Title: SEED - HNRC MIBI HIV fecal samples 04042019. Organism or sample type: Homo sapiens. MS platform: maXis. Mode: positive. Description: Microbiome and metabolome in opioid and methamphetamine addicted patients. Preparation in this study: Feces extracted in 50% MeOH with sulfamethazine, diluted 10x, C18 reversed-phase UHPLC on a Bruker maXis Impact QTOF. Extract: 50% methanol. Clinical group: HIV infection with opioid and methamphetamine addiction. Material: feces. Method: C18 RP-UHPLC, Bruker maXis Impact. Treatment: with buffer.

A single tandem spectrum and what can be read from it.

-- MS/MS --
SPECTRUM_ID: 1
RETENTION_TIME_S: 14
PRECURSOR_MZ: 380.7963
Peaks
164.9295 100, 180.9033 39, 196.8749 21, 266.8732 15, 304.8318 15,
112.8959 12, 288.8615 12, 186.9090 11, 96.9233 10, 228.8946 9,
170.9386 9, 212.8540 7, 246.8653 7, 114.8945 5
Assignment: Likely inorganic or metal-containing ion.
